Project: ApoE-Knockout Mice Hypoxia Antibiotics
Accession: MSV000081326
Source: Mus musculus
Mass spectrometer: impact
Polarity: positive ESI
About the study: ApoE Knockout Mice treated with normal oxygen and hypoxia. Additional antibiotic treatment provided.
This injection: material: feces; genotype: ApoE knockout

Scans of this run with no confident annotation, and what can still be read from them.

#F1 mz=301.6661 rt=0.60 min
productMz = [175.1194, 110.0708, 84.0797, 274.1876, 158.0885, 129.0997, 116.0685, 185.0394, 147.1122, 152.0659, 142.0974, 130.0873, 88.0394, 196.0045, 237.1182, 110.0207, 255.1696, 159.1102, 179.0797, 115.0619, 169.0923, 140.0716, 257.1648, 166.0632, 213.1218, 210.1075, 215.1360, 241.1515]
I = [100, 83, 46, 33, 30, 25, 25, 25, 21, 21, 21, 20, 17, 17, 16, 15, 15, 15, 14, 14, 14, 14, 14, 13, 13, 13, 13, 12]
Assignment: Low-mass fragments fit 88.0394 C3H6NO2+, 84.0797 C5H10N+. Often a marker: 84.0797 (lysine or pipecolate immonium); isomers are possible.

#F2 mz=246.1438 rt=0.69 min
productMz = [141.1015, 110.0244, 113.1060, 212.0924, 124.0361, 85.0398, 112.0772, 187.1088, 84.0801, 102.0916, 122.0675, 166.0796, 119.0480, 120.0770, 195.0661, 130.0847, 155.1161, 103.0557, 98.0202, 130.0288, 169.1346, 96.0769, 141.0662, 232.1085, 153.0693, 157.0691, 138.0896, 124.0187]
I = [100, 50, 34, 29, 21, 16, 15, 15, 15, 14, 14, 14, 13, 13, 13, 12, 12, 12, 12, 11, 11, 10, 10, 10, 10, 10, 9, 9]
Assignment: Low-mass fragments fit 113.1060 C6H13N2+, 102.0916 C5H12NO+, 85.0398 C3H5N2O+, 84.0801 C5H10N+.

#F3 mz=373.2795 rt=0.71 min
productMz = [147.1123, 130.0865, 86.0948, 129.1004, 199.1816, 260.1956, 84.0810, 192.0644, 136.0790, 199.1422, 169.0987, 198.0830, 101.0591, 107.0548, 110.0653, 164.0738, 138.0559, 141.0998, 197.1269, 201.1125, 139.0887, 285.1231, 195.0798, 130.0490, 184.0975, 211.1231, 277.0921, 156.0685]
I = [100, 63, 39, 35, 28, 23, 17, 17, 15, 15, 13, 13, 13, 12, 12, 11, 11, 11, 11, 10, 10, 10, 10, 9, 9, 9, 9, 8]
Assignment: [M+H]+ of C18H36N4O4; probably isoleucylisoleucyllysine, CCC(C)C(N)C(=O)NC(C(=O)NC(CCCCN)C(=O)O)C(C)CC or a near isomer. Likely class: Polypeptides.
Peak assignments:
- 260.1956 C12H26N3O3+
- 201.1125 C11H13N4+
- 199.1422 C10H19N2O2+
- 197.1269 C10H17N2O2+
- 195.0798 C14H11O+
- 192.0644 C10H10NO3+
- 147.1123 C6H15N2O2+
- 130.0865 C6H12NO2+
- 130.0490 C5H8NO3+
- 101.0591 C5H9O2+
- 84.0810 C5H10N+
Candidates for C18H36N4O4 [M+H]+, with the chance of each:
- isoleucylisoleucyllysine, CCC(C)C(N)C(=O)NC(C(=O)NC(CCCCN)C(=O)O)C(C)CC, p=39%
- isoleucylleucyllysine, CCC(C)C(N)C(=O)NC(CC(C)C)C(=O)NC(CCCCN)C(=O)O, p=12%
- leucylisoleucyllysine, CCC(C)C(NC(=O)C(N)CC(C)C)C(=O)NC(CCCCN)C(=O)O, p=7%
- Ile-Lys-Ile, CCC(C)C(N)C(=O)NC(CCCCN)C(=O)NC(C(=O)O)C(C)CC, p=6%
- LLK, CC(C)CC(N)C(=O)NC(CC(C)C)C(=O)NC(CCCCN)C(=O)O, p=5%
- something else, p=31%

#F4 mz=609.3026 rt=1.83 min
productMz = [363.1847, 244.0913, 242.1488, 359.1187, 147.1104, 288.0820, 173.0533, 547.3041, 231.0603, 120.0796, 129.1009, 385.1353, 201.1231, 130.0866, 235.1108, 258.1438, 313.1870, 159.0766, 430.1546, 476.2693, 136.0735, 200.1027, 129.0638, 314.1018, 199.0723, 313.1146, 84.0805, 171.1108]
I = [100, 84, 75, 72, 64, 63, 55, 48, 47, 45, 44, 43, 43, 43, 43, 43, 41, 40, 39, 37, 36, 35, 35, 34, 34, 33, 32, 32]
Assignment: Low-mass fragments fit 120.0796 C8H10N+, 84.0805 C5H10N+. Often a marker: 120.0796 (phenylalanine immonium), 84.0805 (lysine or pipecolate immonium); isomers are possible.

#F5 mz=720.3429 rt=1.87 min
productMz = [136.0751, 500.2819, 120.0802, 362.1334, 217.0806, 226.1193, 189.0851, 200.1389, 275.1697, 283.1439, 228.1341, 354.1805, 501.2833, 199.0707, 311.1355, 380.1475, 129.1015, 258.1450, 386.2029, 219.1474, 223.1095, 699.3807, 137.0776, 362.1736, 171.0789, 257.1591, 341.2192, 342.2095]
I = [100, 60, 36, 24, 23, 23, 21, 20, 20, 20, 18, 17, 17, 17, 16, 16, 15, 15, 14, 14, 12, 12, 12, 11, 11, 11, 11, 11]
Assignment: Low-mass fragments fit 136.0751 C8H10NO+, 120.0802 C8H10N+. Often a marker: 136.0751 (tyrosine immonium), 120.0802 (phenylalanine immonium); isomers are possible.

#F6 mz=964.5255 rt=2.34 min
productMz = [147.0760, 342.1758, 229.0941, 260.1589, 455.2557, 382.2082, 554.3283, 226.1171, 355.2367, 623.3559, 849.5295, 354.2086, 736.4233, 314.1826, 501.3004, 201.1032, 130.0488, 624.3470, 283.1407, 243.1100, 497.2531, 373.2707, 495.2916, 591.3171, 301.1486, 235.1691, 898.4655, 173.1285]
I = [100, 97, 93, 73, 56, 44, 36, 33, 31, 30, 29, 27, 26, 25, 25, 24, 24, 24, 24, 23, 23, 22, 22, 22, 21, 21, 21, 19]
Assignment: Low-mass fragments fit 147.0760 C5H11N2O3+, 130.0488 C5H8NO3+.

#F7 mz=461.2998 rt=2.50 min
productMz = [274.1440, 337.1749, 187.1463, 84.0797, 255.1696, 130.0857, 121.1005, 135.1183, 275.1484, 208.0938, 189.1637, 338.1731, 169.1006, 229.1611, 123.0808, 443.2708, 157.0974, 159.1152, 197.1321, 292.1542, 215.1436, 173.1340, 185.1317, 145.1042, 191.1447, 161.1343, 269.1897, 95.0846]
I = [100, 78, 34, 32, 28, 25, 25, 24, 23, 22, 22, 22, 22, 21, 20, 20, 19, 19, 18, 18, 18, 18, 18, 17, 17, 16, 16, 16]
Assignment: Low-mass fragments fit 169.1006 C13H13+, 130.0857 C6H12NO2+, 121.1005 C9H13+, 95.0846 C7H11+, 84.0797 C5H10N+. Often a marker: 84.0797 (lysine or pipecolate immonium); isomers are possible.

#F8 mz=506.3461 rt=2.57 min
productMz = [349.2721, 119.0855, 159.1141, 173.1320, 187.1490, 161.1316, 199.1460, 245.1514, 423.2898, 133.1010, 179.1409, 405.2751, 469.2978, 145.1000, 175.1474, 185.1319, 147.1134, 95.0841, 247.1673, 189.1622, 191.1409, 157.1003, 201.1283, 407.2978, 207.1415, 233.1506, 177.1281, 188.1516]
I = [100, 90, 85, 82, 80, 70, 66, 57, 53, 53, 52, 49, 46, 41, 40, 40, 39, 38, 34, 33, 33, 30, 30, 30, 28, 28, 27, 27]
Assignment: Tentative composition C29H48NO6+.
Peak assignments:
- 405.2751 C28H37O2+
- 349.2721 C22H37O3+
- 247.1673 C16H23O2+
- 245.1514 C16H21O2+
- 189.1622 C14H21+
- 185.1319 C14H17+
- 175.1474 C13H19+
- 173.1320 C13H17+
- 161.1316 C12H17+
- 157.1003 C12H13+
- 145.1000 C11H13+
- 133.1010 C10H13+
- 119.0855 C9H11+
